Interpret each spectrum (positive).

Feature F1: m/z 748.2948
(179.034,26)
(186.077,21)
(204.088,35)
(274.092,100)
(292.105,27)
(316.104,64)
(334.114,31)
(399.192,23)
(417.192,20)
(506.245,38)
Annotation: Formula candidates: C40H46NO13+ (score 0.09, explains 100%). Eluted at 0.9 min.

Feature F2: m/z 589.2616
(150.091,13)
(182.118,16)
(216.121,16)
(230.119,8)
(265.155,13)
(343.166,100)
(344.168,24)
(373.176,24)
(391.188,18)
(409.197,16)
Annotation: Ion formula probably C26H41N2O13+. Confidence 0.65. Eluted at 1.8 min.
Peak assignments: 409.197 C20H29N2O7+ loss of C6H12O6; 265.155 C14H21N2O3+; 230.119 C14H16NO2+; 216.121 C10H18NO4+; 182.118 C10H16NO2+; 150.091 C9H12NO+

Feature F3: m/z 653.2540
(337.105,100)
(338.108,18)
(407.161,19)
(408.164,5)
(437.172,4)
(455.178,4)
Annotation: Formula candidates: C30H41N2O14+ (score 0.27, explains 100%); C25H41N4O16+ (score 0.09, explains 100%). Eluted at 2.2 min.

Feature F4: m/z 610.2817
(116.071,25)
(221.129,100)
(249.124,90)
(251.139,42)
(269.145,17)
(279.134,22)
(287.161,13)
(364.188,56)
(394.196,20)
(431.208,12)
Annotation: Fragments with one fitting formula: 116.071 C5H10NO2+. Eluted at 2.2 min.

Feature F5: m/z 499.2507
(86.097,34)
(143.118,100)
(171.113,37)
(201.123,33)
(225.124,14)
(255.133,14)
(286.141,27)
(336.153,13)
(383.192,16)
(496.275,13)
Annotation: Fragments with one fitting formula: 86.097 C5H12N+. Eluted at 2.4 min.

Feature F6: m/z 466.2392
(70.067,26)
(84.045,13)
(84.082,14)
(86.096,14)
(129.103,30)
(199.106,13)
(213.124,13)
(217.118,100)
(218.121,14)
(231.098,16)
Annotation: Fragments with one fitting formula: 86.096 C5H12N+, 84.082 C5H10N+, 70.067 C4H8N+. Eluted at 2.5 min.

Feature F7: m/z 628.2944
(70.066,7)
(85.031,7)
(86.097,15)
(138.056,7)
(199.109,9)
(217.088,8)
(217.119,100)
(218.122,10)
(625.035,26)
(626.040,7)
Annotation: Fragments with one fitting formula: 86.097 C5H12N+, 85.031 C4H5O2+, 70.066 C4H8N+. Eluted at 2.5 min.

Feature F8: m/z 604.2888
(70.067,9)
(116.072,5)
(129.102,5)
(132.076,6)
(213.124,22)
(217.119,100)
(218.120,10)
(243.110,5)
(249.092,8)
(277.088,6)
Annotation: Fragments with one fitting formula: 116.072 C5H10NO2+, 70.067 C4H8N+. Eluted at 2.5 min.

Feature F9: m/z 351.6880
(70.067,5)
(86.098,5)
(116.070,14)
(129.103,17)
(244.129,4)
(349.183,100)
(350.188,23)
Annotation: Fragments with one fitting formula: 116.070 C5H10NO2+, 70.067 C4H8N+. Eluted at 2.6 min.

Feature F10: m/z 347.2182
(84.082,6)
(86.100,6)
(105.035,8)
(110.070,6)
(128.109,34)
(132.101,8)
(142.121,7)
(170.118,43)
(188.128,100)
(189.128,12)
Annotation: C16H31N2O6+; most likely C16H30N2O6 as [M+H]+. No structure assigned. Class: Carboxylic acids and derivatives. Confidence 0.90. Eluted at 2.7 min.
Peak assignments: 189.128 C13H17O+ loss of C3H14N2O5; 188.128 C9H18NO3+ loss of C7H13NO3; 170.118 C9H16NO2+ loss of C7H15NO4; 142.121 C8H16NO+; 132.101 C6H14NO2+; 128.109 C7H14NO+; 105.035 C7H5O+; 84.082 C5H10N+

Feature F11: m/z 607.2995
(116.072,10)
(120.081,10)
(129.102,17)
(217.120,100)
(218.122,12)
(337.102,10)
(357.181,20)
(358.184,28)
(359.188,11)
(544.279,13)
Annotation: Fragments with one fitting formula: 116.072 C5H10NO2+. Eluted at 2.7 min.

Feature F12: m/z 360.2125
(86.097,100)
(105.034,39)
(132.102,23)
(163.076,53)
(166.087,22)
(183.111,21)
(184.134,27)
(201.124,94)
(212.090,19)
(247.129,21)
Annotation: C16H30N3O6+; most likely C16H29N3O6 as [M+H]+. No structure assigned. Confidence 0.99. Eluted at 2.8 min.
Peak assignments: 247.129 C10H19N2O5+ loss of C6H11NO; 201.124 C9H17N2O3+ loss of C7H13NO3; 184.134 C10H18NO2+ loss of C6H12N2O4; 166.087 C9H12NO2+ loss of C7H18N2O4; 163.076 C10H11O2+ loss of C6H19N3O4; 132.102 C6H14NO2+; 105.034 C7H5O+; 86.097 C5H12N+
Chance of each structure for C16H29N3O6 [M+H]+: 9% Leu-Asp-Leu, CC(C)CC(N)C(=O)NC(CC(=O)O)C(=O)NC(CC(C)C)C(=O)O; 6% Leu-Asp-Ile, CCC(C)C(NC(=O)C(CC(=O)O)NC(=O)C(N)CC(C)C)C(=O)O; 85% something else

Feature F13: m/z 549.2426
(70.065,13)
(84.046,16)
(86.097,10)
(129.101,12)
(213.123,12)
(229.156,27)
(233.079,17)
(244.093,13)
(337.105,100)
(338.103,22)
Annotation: Fragments with one fitting formula: 86.097 C5H12N+, 84.046 C4H6NO+, 70.065 C4H8N+. Eluted at 2.8 min.

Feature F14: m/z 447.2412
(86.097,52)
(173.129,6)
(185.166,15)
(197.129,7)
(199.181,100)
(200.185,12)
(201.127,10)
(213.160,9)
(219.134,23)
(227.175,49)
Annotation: Ion formula probably C19H35N4O8+. A better scan would help confirm this. Confidence 0.64. Eluted at 2.9 min.
Peak assignments: 227.175 C12H23N2O2+; 219.134 C9H19N2O4+; 213.160 C11H21N2O2+; 201.127 C14H17O+; 199.181 C11H23N2O+; 197.129 C10H17N2O2+; 185.166 C10H21N2O+; 173.129 C8H17N2O2+; 86.097 C5H12N+

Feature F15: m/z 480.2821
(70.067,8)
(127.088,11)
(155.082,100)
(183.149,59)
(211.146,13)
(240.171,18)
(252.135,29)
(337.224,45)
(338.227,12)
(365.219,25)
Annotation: Tentatively CCC(C)C(NC(=O)C1CCCN1C(=O)CNC(=O)C1CCCN1)C(=O)N1CCCC1C(=O)O or a related isomer (C23H37N5O6, [M+H]+). Class: Polypeptides. Confidence 0.56. Eluted at 3.0 min.
Peak assignments: 365.219 C18H29N4O4+ loss of C5H9NO2; 337.224 C17H29N4O3+ loss of C6H9NO3; 252.135 C12H18N3O3+; 240.171 C12H22N3O2+; 211.146 C11H19N2O2+; 183.149 C10H19N2O+; 155.082 C7H11N2O2+; 127.088 C6H11N2O+; 70.067 C4H8N+
Chance of each structure for C23H37N5O6 [M+H]+: 56% CCC(C)C(NC(=O)C1CCCN1C(=O)CNC(=O)C1CCCN1)C(=O)N1CCCC1C(=O)O; 3% CC(C)CC(NC(=O)C1CCCN1C(=O)CNC(=O)C1CCCN1)C(=O)N1CCCC1C(=O)O (in silico); 41% something else

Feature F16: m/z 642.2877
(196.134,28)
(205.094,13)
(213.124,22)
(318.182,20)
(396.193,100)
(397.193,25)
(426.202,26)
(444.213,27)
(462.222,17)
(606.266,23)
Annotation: Ion formula probably C29H44N3O13+. Confidence 0.53. Eluted at 3.0 min.
Peak assignments: 606.266 C29H40N3O11+ loss of 2 H2O; 462.222 C23H32N3O7+ loss of C6H12O6; 318.182 C17H24N3O3+; 213.124 C10H17N2O3+; 196.134 C11H18NO2+

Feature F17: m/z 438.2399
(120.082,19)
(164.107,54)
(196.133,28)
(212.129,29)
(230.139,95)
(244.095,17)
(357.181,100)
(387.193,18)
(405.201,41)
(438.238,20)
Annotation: Ion formula probably C25H32N3O4+. Confidence 0.53. Eluted at 3.0 min.
Peak assignments: 438.238 C25H32N3O4+ (precursor); 357.181 C20H25N2O4+ loss of C5H7N; 244.095 C14H14NO3+ loss of C11H18N2O; 230.139 C11H20NO4+; 212.129 C11H18NO3+; 196.133 C11H18NO2+; 164.107 C10H14NO+; 120.082 C8H10N+

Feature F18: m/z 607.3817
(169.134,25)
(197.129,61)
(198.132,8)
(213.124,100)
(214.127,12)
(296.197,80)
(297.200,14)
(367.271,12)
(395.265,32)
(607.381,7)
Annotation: Tentatively CC(C)C(NC(=O)C1CCCN1)C(=O)NC(C(=O)NC(C(=O)N1CCCC1C(=O)N1CCCC1C(=O)O)C(C)C)C(C)C or a related isomer (C30H50N6O7, [M+H]+). Class: Polypeptides. Confidence 0.65. Eluted at 3.1 min.
Peak assignments: 607.381 C30H51N6O7+ (precursor); 296.197 C15H26N3O3+; 213.124 C10H17N2O3+; 197.129 C10H17N2O2+; 169.134 C9H17N2O+
Chance of each structure for C30H50N6O7 [M+H]+: 65% CC(C)C(NC(=O)C1CCCN1)C(=O)NC(C(=O)NC(C(=O)N1CCCC1C(=O)N1CCCC1C(=O)O)C(C)C)C(C)C; 4% CC(C)C(N)C(=O)N1CCCC1C(=O)NC(C(=O)NC(C(=O)N1CCCC1C(=O)N1CCCC1C(=O)O)C(C)C)C(C)C (in silico); 31% something else

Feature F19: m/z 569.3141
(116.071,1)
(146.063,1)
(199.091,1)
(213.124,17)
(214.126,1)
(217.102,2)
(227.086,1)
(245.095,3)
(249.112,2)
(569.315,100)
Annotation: Likely dodecaethylene glycol, OCCOCCOCCOCCOCCOCCOCCOCCOCCOCCOCCOCCO (C24H50O13, [M+Na]+). This ion alone may not settle the call. Confidence 0.76. Eluted at 3.3 min.

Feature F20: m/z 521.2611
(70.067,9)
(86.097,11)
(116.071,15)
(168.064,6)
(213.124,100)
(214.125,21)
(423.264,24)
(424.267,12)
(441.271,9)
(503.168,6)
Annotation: Fragments with one fitting formula: 116.071 C5H10NO2+, 86.097 C5H12N+, 70.067 C4H8N+. Eluted at 3.4 min.

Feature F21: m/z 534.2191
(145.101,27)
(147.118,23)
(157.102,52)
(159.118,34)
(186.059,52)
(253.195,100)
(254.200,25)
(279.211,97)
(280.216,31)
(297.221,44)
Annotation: Unknown. Eluted at 3.5 min.

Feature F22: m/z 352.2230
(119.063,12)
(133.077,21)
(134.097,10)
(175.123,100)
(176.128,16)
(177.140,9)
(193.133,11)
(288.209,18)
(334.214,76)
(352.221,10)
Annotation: C18H30N3O4+; most likely C18H29N3O4 as [M+H]+. No structure assigned. Class: Carboxylic acids and derivatives. A better scan would help confirm this. Confidence 0.81. Eluted at 3.6 min.
Peak assignments: 352.221 C18H30N3O4+ (precursor); 334.214 C18H28N3O3+ loss of H2O; 288.209 C17H26N3O+ loss of CH2O2 + H2O; 193.133 C11H17N2O+ loss of C7H13NO3; 177.140 C11H17N2+ loss of C7H13NO4; 175.123 C11H15N2+ loss of C7H15NO4; 134.097 C9H12N+; 133.077 C8H9N2+; 119.063 C7H7N2+

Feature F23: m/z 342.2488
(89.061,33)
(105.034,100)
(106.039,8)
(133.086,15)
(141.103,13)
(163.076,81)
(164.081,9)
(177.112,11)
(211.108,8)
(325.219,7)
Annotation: Fragments with one fitting formula: 89.061 C4H9O2+. Eluted at 3.6 min.

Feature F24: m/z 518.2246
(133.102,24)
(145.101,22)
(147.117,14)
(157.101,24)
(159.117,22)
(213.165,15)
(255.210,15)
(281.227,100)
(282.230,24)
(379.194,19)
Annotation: Ion formula probably C24H40NO7S2+. Confidence 0.50. Eluted at 3.7 min.
Peak assignments: 379.194 C21H31O4S+ loss of C3H9NO3S; 281.227 C21H29+; 255.210 C19H27+; 213.165 C16H21+; 159.117 C12H15+; 157.101 C12H13+; 147.117 C11H15+; 145.101 C11H13+; 133.102 C10H13+

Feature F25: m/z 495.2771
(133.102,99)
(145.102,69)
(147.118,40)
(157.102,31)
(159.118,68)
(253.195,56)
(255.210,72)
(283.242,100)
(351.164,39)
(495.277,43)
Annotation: Ion formula probably C27H43O6S+. Confidence 0.69. Eluted at 4.1 min.
Peak assignments: 495.277 C27H43O6S+ (precursor); 351.164 C19H27O4S+ loss of C8H16O2; 283.242 C21H31+; 255.210 C19H27+; 253.195 C19H25+; 159.118 C12H15+; 157.102 C12H13+; 147.118 C11H15+; 145.102 C11H13+; 133.102 C10H13+

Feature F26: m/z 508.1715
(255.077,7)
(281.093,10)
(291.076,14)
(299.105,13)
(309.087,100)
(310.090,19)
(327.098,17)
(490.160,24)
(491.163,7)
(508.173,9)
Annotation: C26H26N3O8+; most likely C26H25N3O8 as [M+H]+. No structure assigned. A better scan would help confirm this. Confidence 0.90. Eluted at 4.2 min.
Peak assignments: 508.173 C26H26N3O8+ (precursor); 490.160 C26H24N3O7+ loss of H2O; 327.098 C17H15N2O5+ loss of C9H11NO3; 309.087 C17H13N2O4+ loss of C9H13NO4; 291.076 C17H11N2O3+; 281.093 C16H13N2O3+; 255.077 C14H11N2O3+

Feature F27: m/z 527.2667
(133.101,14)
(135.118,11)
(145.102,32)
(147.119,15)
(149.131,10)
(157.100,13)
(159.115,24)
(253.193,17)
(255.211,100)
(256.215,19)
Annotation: Formula candidates: C32H41NaO3P+ (score 0.10, explains 96%). Eluted at 4.3 min.

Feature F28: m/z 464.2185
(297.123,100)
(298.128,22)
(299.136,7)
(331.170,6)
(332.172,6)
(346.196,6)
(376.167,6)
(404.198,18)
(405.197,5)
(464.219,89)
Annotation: C26H30N3O5+; most likely C26H29N3O5 as [M+H]+. No structure assigned. Confidence 0.82. Eluted at 4.3 min.
Peak assignments: 464.219 C26H30N3O5+ (precursor); 404.198 C24H26N3O3+ loss of C2H4O2; 376.167 C22H22N3O3+ loss of C4H8O2; 346.196 C22H24N3O+ loss of C4H6O4; 297.123 C17H17N2O3+ loss of C9H13NO2

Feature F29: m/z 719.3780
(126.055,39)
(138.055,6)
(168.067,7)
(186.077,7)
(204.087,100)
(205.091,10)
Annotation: Ion formula probably C34H59N2O12S+. Confidence 0.50. Eluted at 4.3 min.
Peak assignments: 186.077 C8H12NO4+; 168.067 C8H10NO3+; 138.055 C7H8NO2+; 126.055 C6H8NO2+

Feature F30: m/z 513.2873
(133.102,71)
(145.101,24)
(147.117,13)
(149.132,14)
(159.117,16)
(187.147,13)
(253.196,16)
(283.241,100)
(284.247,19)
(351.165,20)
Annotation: Formula candidates: C31H37N4O3+ (score 0.12, explains 100%). Eluted at 4.3 min.

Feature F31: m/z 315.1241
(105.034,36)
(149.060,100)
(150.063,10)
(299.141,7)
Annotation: Likely Diethylene glycol dibenzoate, O=C(OCCOCCOC(=O)c1ccccc1)c1ccccc1 or a close isomer (C18H18O5, [M+H]+). Confidence 0.88. Eluted at 4.3 min.
Peak assignments: 149.060 C9H9O2+ loss of C9H10O3; 105.034 C7H5O+
Chance of each structure for C18H18O5 [M+H]+: 48% Diethylene glycol dibenzoate, O=C(OCCOCCOC(=O)c1ccccc1)c1ccccc1; 52% something else

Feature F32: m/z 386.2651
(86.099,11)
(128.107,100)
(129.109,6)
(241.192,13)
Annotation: C19H36N3O5+; most likely C19H35N3O5 as [M+H]+. No structure assigned. Confidence 0.75. Eluted at 4.4 min.
Peak assignments: 241.192 C13H25N2O2+ loss of C6H11NO3; 128.107 C7H14NO+

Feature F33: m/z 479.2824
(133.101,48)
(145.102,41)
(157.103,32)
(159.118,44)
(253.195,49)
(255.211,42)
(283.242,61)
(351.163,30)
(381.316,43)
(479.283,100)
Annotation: Ion formula probably C27H43O5S+. This ion alone may not settle the call. Confidence 0.86. Eluted at 4.5 min.
Peak assignments: 479.283 C27H43O5S+ (precursor); 381.316 C27H41O+ loss of H2O4S; 351.163 C19H27O4S+ loss of C8H16O; 283.242 C21H31+ loss of C6H12O5S; 255.211 C19H27+; 253.195 C19H25+; 159.118 C12H15+; 157.103 C12H13+; 145.102 C11H13+; 133.101 C10H13+

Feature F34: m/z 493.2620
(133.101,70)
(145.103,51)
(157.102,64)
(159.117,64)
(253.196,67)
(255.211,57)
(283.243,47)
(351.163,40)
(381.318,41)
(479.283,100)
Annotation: Ion formula probably C27H41O6S+. This ion alone may not settle the call. Confidence 0.70. Eluted at 4.5 min.
Peak assignments: 351.163 C19H27O4S+ loss of C8H14O2; 283.243 C21H31+; 255.211 C19H27+; 253.196 C19H25+; 159.117 C12H15+; 157.102 C12H13+; 145.103 C11H13+; 133.101 C10H13+

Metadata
Organism or sample type: Homo sapiens
MS platform: maXis
Preparation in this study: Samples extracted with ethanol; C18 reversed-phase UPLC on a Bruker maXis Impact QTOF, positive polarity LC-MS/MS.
Material: feces
Clinical group: healthy late preterm infant
Method: C18 RP-UPLC maXis Impact positive mode
Accession: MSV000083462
